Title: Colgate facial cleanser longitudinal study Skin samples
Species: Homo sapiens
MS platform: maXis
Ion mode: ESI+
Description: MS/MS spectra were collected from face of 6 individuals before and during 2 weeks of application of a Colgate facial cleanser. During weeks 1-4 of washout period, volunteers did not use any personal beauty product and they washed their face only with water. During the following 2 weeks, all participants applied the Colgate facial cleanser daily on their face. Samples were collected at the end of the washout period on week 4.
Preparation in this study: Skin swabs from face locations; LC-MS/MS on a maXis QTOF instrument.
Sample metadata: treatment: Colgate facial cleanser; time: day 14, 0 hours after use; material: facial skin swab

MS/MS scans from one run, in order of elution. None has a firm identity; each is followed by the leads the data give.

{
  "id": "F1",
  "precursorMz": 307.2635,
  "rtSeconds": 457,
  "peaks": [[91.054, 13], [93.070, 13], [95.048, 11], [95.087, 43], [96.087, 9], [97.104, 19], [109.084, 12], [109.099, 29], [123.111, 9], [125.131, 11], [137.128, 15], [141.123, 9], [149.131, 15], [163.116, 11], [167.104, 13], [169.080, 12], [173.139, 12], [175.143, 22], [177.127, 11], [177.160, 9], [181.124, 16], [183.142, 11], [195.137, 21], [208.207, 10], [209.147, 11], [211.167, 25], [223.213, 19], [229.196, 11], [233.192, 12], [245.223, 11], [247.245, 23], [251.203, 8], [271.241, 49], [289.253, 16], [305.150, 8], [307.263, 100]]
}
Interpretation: Ion C20H35O2+, likely [M+H]+ of C20H34O2; structure open.

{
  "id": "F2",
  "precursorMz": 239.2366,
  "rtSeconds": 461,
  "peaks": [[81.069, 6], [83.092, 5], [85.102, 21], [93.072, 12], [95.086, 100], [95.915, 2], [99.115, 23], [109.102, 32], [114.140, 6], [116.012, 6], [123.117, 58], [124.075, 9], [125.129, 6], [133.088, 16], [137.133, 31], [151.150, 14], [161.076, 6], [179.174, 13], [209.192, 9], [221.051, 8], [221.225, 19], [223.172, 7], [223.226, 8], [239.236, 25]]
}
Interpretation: Ion C16H31O+, likely [M+H]+ of C16H30O; structure open.
Peak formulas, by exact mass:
239.236 C16H31O+ (precursor)
221.225 C16H29+
137.133 C10H17+
123.117 C9H15+
109.102 C8H13+
95.086 C7H11+
81.069 C6H9+

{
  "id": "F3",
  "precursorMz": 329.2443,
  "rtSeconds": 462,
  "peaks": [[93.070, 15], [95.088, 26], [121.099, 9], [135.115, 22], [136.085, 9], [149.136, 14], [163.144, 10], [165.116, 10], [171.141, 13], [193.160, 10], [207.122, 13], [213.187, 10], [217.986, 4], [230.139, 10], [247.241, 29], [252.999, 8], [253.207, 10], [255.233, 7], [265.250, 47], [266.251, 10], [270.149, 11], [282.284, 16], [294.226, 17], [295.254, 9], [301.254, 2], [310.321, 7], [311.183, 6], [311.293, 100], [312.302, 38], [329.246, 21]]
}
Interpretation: Composition C20H34NaO2+; not identified further. This ion alone may not settle the call. Much of the strong signal is not assigned to this ion.

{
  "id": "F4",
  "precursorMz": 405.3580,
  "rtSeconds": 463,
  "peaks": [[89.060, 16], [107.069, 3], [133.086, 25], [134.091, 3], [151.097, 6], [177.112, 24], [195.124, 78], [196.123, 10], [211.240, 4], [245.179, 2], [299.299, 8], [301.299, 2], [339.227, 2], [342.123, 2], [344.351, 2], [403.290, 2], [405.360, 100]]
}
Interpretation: [M+H]+ of C23H48O5; a weak lead is 2-[2-[2-(2-pentadecoxyethoxy)ethoxy]ethoxy]ethanol, CCCCCCCCCCCCCCCOCCOCCOCCOCCO or something close to it. Class: Organooxygen compounds.
Possible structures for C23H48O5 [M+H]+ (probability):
2-[2-[2-(2-pentadecoxyethoxy)ethoxy]ethoxy]ethanol, CCCCCCCCCCCCCCCOCCOCCOCCOCCO 65%
something else 35%
Peak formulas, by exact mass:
405.360 C23H49O5+ (precursor)
211.240 C15H31+
195.124 C8H19O5+
151.097 C6H15O4+

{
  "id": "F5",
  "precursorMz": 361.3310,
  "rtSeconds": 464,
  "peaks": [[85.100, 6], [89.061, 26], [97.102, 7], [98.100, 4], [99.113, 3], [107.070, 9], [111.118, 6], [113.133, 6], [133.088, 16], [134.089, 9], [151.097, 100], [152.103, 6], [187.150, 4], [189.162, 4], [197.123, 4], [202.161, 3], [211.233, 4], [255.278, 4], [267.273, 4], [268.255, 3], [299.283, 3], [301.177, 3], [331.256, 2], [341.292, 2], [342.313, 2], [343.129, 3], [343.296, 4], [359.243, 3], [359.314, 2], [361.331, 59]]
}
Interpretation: [M+H]+ of C21H44O4; a weak lead is 2-[2-(2-pentadecoxyethoxy)ethoxy]ethanol, CCCCCCCCCCCCCCCOCCOCCOCCO or something close to it. A better scan would help confirm this.
Possible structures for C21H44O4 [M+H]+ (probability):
2-[2-(2-pentadecoxyethoxy)ethoxy]ethanol, CCCCCCCCCCCCCCCOCCOCCOCCO 62%
1-[2-[2-(2-pentoxyethoxy)ethoxy]ethoxy]decane, CCCCCCCCCCOCCOCCOCCOCCCCC 3%
something else 35%
Peak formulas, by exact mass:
361.331 C21H45O4+ (precursor)
151.097 C6H15O4+
113.133 C8H17+
111.118 C8H15+
107.070 C4H11O3+
85.100 C6H13+

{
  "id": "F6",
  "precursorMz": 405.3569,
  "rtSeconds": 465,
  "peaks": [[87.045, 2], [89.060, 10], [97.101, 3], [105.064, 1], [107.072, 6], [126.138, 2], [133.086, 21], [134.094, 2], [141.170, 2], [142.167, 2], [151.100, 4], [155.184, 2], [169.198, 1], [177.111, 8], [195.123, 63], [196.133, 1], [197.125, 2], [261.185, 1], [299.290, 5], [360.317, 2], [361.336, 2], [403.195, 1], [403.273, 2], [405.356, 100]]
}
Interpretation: [M+H]+ of C23H48O5; a weak lead is 2-[2-[2-(2-pentadecoxyethoxy)ethoxy]ethoxy]ethanol, CCCCCCCCCCCCCCCOCCOCCOCCOCCO or something close to it.
Possible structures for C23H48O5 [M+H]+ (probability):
2-[2-[2-(2-pentadecoxyethoxy)ethoxy]ethoxy]ethanol, CCCCCCCCCCCCCCCOCCOCCOCCOCCO 63%
something else 37%
Peak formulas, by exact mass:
405.356 C23H49O5+ (precursor)
195.123 C8H19O5+
97.101 C7H13+

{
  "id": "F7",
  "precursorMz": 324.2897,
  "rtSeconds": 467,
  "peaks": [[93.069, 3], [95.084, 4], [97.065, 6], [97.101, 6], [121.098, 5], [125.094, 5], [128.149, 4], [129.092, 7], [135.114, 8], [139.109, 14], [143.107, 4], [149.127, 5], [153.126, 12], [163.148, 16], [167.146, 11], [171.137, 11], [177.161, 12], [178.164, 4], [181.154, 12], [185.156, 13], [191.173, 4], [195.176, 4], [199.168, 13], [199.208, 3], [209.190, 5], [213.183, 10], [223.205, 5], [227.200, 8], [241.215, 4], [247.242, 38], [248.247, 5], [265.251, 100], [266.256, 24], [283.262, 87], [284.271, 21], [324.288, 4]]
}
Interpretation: Best ion formula, uncertain: C20H38NO2+.
Peak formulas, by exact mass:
324.288 C20H38NO2+ (precursor)
283.262 C18H35O2+
265.251 C18H33O+
247.242 C18H31+
241.215 C15H29O2+
227.200 C14H27O2+
223.205 C15H27O+
209.190 C14H25O+
199.168 C12H23O2+
171.137 C10H19O2+
163.148 C12H19+
129.092 C7H13O2+
97.101 C7H13+
97.065 C6H9O+

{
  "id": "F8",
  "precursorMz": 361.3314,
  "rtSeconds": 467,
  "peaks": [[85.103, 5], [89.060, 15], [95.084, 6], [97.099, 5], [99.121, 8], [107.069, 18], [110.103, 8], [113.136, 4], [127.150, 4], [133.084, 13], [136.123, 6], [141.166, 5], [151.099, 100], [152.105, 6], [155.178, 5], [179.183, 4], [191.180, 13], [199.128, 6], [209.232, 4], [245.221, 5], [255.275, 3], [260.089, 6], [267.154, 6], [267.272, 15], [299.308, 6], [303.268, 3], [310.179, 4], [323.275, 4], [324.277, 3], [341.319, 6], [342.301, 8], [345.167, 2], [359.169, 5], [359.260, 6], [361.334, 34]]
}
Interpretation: Ion C21H45O4+, likely [M+H]+ of C21H44O4; structure open.

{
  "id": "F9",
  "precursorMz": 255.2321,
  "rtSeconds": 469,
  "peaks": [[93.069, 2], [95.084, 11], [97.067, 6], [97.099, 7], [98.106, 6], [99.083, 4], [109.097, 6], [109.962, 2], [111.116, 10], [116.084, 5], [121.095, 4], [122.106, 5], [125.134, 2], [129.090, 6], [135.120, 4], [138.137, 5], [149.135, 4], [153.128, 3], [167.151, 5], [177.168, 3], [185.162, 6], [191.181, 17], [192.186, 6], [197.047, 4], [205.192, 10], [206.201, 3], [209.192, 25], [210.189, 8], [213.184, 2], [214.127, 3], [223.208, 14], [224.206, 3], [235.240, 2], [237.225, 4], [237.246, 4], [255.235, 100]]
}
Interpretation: Low-mass fragments fit 153.128 C10H17O+, 111.116 C8H15+. No formula scored well. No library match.

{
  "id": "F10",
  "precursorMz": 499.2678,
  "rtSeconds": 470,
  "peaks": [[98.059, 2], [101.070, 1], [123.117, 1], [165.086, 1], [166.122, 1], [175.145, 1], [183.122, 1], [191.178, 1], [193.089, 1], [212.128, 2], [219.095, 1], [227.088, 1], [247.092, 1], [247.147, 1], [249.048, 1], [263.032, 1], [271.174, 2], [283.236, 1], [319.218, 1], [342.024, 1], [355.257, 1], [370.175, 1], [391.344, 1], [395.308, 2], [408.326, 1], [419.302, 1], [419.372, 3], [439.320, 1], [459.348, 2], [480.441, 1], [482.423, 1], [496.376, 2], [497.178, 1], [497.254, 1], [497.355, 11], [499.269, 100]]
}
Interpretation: Precursor loses HPO3 to 419.302. Low-mass fragments fit 123.117 C9H15+, 101.070 C4H9N2O+. No formula scored well. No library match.

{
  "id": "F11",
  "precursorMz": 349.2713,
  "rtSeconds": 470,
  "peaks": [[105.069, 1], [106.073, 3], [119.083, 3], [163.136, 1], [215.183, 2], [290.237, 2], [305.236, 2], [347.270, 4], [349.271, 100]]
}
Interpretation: Best ion formula, uncertain: C22H37O3+. A better scan would help confirm this.

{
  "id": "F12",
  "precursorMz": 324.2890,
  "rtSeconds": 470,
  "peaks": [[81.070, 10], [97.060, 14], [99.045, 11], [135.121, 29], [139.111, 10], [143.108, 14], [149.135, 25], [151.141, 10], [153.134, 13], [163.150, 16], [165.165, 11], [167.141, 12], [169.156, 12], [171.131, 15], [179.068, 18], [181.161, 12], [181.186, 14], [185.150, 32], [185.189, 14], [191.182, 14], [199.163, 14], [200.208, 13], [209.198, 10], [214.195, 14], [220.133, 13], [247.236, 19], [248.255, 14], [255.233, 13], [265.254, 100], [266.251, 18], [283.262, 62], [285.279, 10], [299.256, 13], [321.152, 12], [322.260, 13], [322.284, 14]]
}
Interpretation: Composition C20H38NO2+; not identified further. Much of the strong signal is not assigned to this ion.

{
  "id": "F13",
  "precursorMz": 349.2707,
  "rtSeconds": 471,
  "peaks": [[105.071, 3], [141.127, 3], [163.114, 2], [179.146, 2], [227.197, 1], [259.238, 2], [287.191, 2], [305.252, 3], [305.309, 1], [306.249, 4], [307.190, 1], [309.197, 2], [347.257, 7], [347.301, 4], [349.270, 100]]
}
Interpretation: Best ion formula, uncertain: C20H38NaO3+. This ion alone may not settle the call.

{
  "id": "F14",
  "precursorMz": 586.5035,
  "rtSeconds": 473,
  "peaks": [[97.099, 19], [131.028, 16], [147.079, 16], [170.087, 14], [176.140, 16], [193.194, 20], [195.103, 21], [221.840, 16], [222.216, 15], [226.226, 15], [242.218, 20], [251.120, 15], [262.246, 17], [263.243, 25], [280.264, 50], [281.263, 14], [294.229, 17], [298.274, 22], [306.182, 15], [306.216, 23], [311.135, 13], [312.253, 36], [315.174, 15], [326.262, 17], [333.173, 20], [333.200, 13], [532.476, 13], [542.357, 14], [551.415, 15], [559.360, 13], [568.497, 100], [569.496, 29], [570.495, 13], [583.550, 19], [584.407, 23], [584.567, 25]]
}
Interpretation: Best ion formula, uncertain: C34H68NO6+.

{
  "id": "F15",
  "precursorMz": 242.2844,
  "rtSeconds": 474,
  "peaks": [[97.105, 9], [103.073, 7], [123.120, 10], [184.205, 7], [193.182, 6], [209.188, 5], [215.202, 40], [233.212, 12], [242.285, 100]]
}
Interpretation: Composition C16H36N+; not identified further. A better scan would help confirm this.
